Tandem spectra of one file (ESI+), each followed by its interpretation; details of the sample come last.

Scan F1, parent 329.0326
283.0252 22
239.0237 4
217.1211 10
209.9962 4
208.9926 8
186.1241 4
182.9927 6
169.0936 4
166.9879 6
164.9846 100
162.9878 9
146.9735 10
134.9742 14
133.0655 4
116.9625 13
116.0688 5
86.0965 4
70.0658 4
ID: Likely inorganic or metal-containing ion. Eluted at 1.0 min.

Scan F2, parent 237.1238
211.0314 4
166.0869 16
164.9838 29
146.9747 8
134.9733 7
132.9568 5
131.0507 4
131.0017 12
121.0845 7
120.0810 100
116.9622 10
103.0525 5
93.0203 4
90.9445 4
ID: Likely formula C12H16N2O3 ([M+H]+, ion C12H17N2O3+). Class: Carboxylic acids and derivatives. This scan alone may not settle the call. Eluted at 1.0 min.
Structure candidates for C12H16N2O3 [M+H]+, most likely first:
  Ala-phe, CC(N)C(=O)NC(Cc1ccccc1)C(=O)O 0.28
  beta-Ala-Phe, NCCC(=O)NC(Cc1ccccc1)C(=O)O 0.06
  something else 0.66
Peak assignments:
  166.0869 C9H12NO2+ loss of C3H5NO
  120.0810 C8H10N+

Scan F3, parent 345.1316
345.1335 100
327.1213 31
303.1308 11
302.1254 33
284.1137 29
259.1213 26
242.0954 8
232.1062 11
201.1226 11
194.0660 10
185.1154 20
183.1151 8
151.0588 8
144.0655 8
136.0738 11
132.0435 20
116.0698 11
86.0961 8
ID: Neutral losses: HNCO to 302.1254. Low-mass fragments fit 144.0655 C6H10NO3+, 116.0698 C5H10NO2+, 86.0961 C5H12N+. No confident formula. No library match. Eluted at 0.9 min.

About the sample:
Source given for the study: food metagenome
Acquired on: maXis
Study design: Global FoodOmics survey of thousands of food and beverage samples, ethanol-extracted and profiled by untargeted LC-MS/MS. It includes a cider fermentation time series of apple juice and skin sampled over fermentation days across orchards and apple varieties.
Sample: method: C18 reverse phase, positive ESI, maXis Impact HD; extract: methanol; material: particulate matter from fermenting juice; time: day 13 of fermentation; strain: apple variety Granny; latitude and longitude as deposited: 33.09 N, 116.64 W
Title: GFOP - Food - Plate1-26;28
Keywords: Food, Global FoodOmics, GFOP, Beverage
Repository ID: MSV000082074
